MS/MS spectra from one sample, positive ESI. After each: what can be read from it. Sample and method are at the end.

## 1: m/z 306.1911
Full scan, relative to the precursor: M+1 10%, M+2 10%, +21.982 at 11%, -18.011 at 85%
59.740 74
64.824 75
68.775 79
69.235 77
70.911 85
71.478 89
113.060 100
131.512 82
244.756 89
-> Composition C14H28NO6+; not identified further. A better scan would help confirm this. Some main peaks are unassigned, so the spectrum may be mixed. RT = 2.9 min Collision energy 30.

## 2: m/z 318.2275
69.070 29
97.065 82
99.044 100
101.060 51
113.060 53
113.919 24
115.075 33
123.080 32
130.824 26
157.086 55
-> Best ion formula, uncertain: C16H32NO5+. Estimated probability 0.83. The spectrum may be mixed. RT = 2.9 min Collision energy 30.
Peaks:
m/z 157.086 C8H13O3+ loss of C8H19NO2
m/z 123.080 C8H11O+ loss of C8H21NO4
m/z 115.075 C6H11O2+
m/z 113.060 C6H9O2+
m/z 101.060 C5H9O2+
m/z 99.044 C5H7O2+
m/z 97.065 C6H9O+
m/z 69.070 C5H9+

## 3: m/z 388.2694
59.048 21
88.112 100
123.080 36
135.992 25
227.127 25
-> Best ion formula, uncertain: C20H38NO6+. Estimated probability 0.52. The spectrum may be mixed. RT = 2.9 min Collision energy 30.
Peaks:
m/z 227.127 C12H19O4+ loss of C8H19NO2
m/z 123.080 C8H11O+
m/z 88.112 C5H14N+
m/z 59.048 C3H7O+

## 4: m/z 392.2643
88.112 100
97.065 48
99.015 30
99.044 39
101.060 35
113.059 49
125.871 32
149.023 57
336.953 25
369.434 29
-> Best ion formula, uncertain: C19H38NO7+. Estimated probability 0.51. The spectrum may be mixed. RT = 2.9 min Collision energy 30.
Peaks:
m/z 149.023 C8H5O3+
m/z 113.059 C6H9O2+
m/z 101.060 C5H9O2+
m/z 99.044 C5H7O2+
m/z 97.065 C6H9O+
m/z 88.112 C5H14N+

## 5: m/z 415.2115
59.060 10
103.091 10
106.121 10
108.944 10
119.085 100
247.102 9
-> Best ion formula, uncertain: C24H31O6+. A better scan would help confirm this. Estimated probability 0.83. The spectrum may be mixed. RT = 2.9 min Collision energy 30.
Peaks:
m/z 119.085 C9H11+
Chance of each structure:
Schizandrin, COc1cc2c(c(OC)c1OC)-c1c(cc(OC)c(OC)c1OC)CC(C)(O)C(C)C2 as [M+H-H2O]+, p=0.17
Dimethyldibenzylidene sorbitol, Cc1ccc(C2OC3COC(c4ccc(C)c(C)c4)OC3C(C(O)CO)O2)cc1C as [M+H]+, p=0.04
something else, p=0.79

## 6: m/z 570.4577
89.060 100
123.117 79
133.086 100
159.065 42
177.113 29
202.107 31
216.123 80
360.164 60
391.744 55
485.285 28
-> Composition C29H64NO9+; not identified further. Likely class: Organooxygen compounds. A better scan would help confirm this. Estimated probability 0.92. The spectrum may be mixed. RT = 2.9 min Collision energy 30.
Peaks:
m/z 216.123 C10H18NO4+
m/z 202.107 C9H16NO4+
m/z 159.065 C7H11O4+
m/z 133.086 C6H13O3+
m/z 123.117 C9H15+
m/z 89.060 C4H9O2+

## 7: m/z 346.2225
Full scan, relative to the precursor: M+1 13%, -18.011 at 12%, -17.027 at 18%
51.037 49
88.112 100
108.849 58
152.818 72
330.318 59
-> Best ion formula, uncertain: C17H32NO6+. A better scan would help confirm this. Some main peaks are unassigned, so the spectrum may be mixed. RT = 2.9 min Collision energy 30.

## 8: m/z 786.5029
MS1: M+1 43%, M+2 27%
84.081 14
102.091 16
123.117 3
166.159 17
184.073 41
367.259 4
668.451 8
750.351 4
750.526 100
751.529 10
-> Precursor loses HCl to 750.526. By mass alone: 166.159 C11H20N+, 102.091 C5H12NO+, 84.081 C5H10N+. Formula: undetermined. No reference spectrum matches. RT = 2.9 min Collision energy 30.

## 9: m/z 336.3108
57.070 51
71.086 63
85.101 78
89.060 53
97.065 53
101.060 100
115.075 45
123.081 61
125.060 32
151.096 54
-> [M+NH4]+ of C18H38O4; a weak lead is Triethylene Glycol Monododecyl Ether, CCCCCCCCCCCCOCCOCCOCCO or something close to it. Likely class: Organooxygen compounds. Estimated probability 0.50. The spectrum may be mixed. RT = 2.9 min Collision energy 30.
Peaks:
m/z 151.096 C6H15O4+ loss of C12H27N
m/z 123.081 C8H11O+
m/z 115.075 C6H11O2+
m/z 101.060 C5H9O2+
m/z 97.065 C6H9O+
m/z 85.101 C6H13+
m/z 71.086 C5H11+
m/z 57.070 C4H9+
Chance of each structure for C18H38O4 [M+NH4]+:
Triethylene Glycol Monododecyl Ether, CCCCCCCCCCCCOCCOCCOCCO, p=0.50
2-[2-[2-(3-methylundecoxy)ethoxy]ethoxy]ethanol, CCCCCCCCC(C)CCOCCOCCOCCO, p=0.03
something else, p=0.47

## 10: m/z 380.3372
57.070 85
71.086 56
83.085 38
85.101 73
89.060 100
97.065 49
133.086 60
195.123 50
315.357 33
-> [M+NH4]+ of C20H42O5; probably 3,6,9,12-Tetraoxatetracosan-1-ol, CCCCCCCCCCCCOCCOCCOCCOCCO or a near isomer. Likely class: Organooxygen compounds. Estimated probability 0.77. The spectrum may be mixed. RT = 2.9 min Collision energy 30.
Peaks:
m/z 195.123 C8H19O5+ loss of C12H27N
m/z 97.065 C6H9O+
m/z 85.101 C6H13+
m/z 83.085 C6H11+
m/z 71.086 C5H11+
m/z 57.070 C4H9+
Chance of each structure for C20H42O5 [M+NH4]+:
3,6,9,12-Tetraoxatetracosan-1-ol, CCCCCCCCCCCCOCCOCCOCCOCCO, p=0.77
2-[2-[2-[2-(5-methylundecoxy)ethoxy]ethoxy]ethoxy]ethanol, CCCCCCC(C)CCCCOCCOCCOCCOCCO, p=0.05
something else, p=0.18

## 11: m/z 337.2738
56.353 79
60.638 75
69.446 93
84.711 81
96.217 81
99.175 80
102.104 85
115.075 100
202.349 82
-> Composition C21H37O3+; not identified further. A better scan would help confirm this. Some main peaks are unassigned, so the spectrum may be mixed. The spectrum may be mixed. RT = 2.9 min Collision energy 30.

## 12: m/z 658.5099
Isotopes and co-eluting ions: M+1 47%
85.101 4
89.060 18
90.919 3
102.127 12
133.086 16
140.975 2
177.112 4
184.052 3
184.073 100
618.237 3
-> By mass alone: 133.086 C6H13O3+, 102.127 C6H16N+, 89.060 C4H9O2+. Possible markers: 133.086 (polyethylene glycol unit), 89.060 (polyethylene glycol unit). Formula: undetermined. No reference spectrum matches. RT = 2.9 min Collision energy 30.

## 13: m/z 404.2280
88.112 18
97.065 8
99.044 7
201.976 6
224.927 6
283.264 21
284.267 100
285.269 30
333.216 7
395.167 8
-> By mass alone: 97.065 C6H9O+, 88.112 C5H14N+. Formula: undetermined. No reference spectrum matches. The spectrum may be mixed. RT = 2.9 min Collision energy 30.

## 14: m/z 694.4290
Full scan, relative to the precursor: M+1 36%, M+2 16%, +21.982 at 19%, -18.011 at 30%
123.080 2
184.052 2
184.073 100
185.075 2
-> Best ion formula, uncertain: C34H65NO11P+. Another ion of the same compound would help confirm this. Estimated probability 0.60. RT = 2.9 min Collision energy 30.
Peaks:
m/z 184.073 C5H15NO4P+

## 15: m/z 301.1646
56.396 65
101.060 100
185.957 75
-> Composition C15H25O6+; not identified further. Another ion of the same compound would help confirm this. The spectrum may be mixed. RT = 2.9 min Collision energy 30.

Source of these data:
Organism: Caenorhabditis elegans
Acquired on: Thermo Orbitrap ID-X Tribrid
Material: whole worms (day 1 adults)
Time: day 1 adult
Medium: NGM plates with OP50, 51 mM NaCl
Method: positive mode lipidomics, C18
Genotype: osm-8(dr170) mutant
Sample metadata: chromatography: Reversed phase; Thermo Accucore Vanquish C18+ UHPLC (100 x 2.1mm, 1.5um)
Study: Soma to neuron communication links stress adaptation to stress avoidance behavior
